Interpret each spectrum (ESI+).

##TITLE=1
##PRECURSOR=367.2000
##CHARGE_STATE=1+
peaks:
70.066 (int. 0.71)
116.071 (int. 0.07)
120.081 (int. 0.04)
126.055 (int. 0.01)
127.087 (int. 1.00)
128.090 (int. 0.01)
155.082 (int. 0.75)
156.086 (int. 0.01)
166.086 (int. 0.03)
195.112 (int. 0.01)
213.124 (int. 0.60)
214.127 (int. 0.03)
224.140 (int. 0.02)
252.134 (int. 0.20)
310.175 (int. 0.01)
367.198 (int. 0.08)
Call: [M+H]+ of C17H26N4O5; a weak lead is NCC(=O)N1CCCC1C(=O)N1CCCC1C(=O)N1CCCC1C(=O)O or something close to it. Likely class: Polypeptides. It comes off at 0.6 min.
Annotated peaks: 70.066 C4H8N+; 116.071 C5H10NO2+; 127.087 C6H11N2O+; 155.082 C7H11N2O2+; 213.124 C10H17N2O3+ loss of C7H10N2O2; 252.134 C12H18N3O3+ loss of C5H9NO2; 367.198 C17H27N4O5+ (precursor)
Chance of each structure for C17H26N4O5 [M+H]+: NCC(=O)N1CCCC1C(=O)N1CCCC1C(=O)N1CCCC1C(=O)O (0.65); none of these (0.35)

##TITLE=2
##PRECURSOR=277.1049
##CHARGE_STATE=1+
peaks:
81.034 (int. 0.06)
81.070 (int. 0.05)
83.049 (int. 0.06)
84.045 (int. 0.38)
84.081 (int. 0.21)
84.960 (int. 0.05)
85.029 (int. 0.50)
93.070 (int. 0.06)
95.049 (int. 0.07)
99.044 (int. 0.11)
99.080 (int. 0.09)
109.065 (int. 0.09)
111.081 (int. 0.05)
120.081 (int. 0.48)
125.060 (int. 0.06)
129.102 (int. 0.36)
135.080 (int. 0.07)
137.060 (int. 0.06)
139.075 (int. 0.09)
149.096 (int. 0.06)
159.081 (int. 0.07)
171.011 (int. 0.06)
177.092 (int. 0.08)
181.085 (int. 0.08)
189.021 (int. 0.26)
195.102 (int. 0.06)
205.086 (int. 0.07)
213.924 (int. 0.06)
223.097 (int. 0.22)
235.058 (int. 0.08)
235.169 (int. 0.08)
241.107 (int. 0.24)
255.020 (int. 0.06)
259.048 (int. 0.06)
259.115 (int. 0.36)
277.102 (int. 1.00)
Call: Losses from the precursor: C3H6 to 235.058. Small ions: 120.081 C8H10N+, 93.070 C7H9+, 85.029 C4H5O2+, 84.081 C5H10N+, 84.045 C4H6NO+, 81.070 C6H9+. No formula scored well. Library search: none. It comes off at 1.0 min.

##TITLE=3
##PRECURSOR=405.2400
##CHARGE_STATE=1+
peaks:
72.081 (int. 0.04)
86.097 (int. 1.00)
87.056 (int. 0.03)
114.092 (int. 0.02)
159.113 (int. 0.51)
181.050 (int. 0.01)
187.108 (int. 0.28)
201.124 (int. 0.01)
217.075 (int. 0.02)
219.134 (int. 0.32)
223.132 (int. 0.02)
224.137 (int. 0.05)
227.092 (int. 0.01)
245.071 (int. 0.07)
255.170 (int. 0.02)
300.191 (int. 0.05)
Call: Small ions: 86.097 C5H12N+. Ranked ion formulas (unconfirmed): C19H37N2O5S+ (95% of fragment height); C22H33N2O5+ (90% of fragment height). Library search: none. It comes off at 1.1 min.

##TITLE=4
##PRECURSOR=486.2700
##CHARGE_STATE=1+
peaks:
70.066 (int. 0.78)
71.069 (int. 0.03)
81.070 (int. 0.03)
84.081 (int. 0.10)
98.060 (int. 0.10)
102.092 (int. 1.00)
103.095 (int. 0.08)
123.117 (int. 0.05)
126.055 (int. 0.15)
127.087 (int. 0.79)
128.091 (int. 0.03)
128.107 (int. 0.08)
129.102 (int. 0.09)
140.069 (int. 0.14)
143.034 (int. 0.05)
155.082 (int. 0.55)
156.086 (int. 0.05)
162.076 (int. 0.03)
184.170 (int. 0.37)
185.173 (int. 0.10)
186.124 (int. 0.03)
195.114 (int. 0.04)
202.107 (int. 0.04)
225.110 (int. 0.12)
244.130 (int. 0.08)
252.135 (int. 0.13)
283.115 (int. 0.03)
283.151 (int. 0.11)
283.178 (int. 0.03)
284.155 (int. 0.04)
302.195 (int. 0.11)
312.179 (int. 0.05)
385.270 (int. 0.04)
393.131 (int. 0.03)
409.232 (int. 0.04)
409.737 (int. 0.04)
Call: Small ions: 84.081 C5H10N+, 70.066 C4H8N+. No formula scored well. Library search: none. It comes off at 1.3 min.

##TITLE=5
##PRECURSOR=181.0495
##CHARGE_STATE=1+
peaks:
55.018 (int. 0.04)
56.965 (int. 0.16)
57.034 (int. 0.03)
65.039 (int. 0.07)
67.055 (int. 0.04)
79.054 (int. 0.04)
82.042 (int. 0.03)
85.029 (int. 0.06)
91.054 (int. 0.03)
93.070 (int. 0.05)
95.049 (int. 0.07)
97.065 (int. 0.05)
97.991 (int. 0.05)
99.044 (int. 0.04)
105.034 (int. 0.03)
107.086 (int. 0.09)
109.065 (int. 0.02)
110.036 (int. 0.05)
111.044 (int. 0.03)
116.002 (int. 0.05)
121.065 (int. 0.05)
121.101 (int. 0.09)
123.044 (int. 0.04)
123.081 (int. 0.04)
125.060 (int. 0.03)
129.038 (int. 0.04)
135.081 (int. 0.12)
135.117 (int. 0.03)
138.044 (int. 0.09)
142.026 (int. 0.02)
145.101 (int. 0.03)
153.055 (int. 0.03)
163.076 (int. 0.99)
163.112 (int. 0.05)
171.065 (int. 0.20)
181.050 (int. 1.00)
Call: Composition C9H9O4+; not identified further. Much of the strong signal is not assigned to this ion. It comes off at 3.1 min.

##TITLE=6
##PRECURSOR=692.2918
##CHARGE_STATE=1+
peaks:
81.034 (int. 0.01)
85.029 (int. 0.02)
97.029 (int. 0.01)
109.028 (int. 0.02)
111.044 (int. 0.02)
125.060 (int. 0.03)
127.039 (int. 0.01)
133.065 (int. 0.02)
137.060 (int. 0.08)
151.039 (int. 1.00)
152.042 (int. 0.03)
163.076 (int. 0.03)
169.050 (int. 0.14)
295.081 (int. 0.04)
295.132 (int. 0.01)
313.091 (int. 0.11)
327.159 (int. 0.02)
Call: [M+NH4]+ of C34H42O14; a weak lead is COc1cc(CC(CO)C(CO)Cc2ccc(OC3OC(COC(=O)c4ccc(O)c(OC)c4)C(O)C(O)C3O)c(OC)c2)ccc1O or something close to it. Likely class: Lignan glycosides. It comes off at 3.1 min.
Annotated peaks: 137.060 C8H9O2+; 151.039 C8H7O3+; 169.050 C8H9O4+; 313.091 C14H17O8+
Chance of each structure for C34H42O14 [M+NH4]+: COc1cc(CC(CO)C(CO)Cc2ccc(OC3OC(COC(=O)c4ccc(O)c(OC)c4)C(O)C(O)C3O)c(OC)c2)ccc1O (0.34); none of these (0.66)

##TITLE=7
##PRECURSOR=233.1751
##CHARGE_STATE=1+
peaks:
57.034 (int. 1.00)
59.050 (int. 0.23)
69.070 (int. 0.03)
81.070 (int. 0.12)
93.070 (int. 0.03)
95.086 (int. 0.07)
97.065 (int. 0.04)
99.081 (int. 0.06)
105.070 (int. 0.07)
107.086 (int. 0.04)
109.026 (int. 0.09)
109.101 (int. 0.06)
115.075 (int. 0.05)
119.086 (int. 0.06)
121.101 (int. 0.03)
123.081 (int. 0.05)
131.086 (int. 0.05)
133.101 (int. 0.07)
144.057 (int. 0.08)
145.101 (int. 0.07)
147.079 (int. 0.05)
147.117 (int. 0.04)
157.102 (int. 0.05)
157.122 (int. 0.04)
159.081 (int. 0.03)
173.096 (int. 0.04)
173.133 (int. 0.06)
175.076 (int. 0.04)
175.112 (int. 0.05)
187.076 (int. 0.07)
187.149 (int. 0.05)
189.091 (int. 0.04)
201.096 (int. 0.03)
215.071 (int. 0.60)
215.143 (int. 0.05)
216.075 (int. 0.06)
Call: Ion C12H25O4+, likely [M+H]+ of C12H24O4; structure open. It comes off at 3.2 min.
Annotated peaks: 57.034 C3H5O+ loss of C9H20O3; 59.050 C3H7O+ loss of C9H18O3; 81.070 C6H9+ loss of C6H16O4; 95.086 C7H11+ loss of C5H14O4; 99.081 C6H11O+ loss of C6H14O3; 105.070 C8H9+ loss of C4H16O4; 109.101 C8H13+ loss of C4H12O4; 115.075 C6H11O2+ loss of C6H14O2; 119.086 C9H11+ loss of C3H14O4; 131.086 C10H11+ loss of C2H14O4; 145.101 C11H13+ loss of CH12O4; 147.117 C11H15+ loss of CH10O4

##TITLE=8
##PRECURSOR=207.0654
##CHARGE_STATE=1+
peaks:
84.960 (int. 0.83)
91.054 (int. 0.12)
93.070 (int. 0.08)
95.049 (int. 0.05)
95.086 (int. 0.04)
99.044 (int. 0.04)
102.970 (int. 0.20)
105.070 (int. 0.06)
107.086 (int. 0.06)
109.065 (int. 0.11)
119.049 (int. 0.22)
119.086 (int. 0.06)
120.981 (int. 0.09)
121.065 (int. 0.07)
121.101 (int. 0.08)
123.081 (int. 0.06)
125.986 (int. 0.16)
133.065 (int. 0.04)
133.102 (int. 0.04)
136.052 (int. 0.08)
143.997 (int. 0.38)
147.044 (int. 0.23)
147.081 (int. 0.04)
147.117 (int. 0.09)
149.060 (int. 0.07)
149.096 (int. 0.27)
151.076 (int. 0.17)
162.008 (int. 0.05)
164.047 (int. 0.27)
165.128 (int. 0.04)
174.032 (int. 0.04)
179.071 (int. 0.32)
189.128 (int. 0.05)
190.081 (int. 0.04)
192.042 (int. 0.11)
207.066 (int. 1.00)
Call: Best ion formula, uncertain: C11H11O4+. It comes off at 3.7 min.

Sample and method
Sample origin: Homo sapiens
Acquired on: Q Exactive
Preparation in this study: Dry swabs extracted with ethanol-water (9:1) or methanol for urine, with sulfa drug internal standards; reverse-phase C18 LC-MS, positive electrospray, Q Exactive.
This injection: material: oral cavity; clinical group: healthy; method: C18 positive ESI, Q Exactive; extract: ethanol-water (9:1)
Study: Amerindians UrbanizationGradient
Tags: feces, urine, skin, urban
Repository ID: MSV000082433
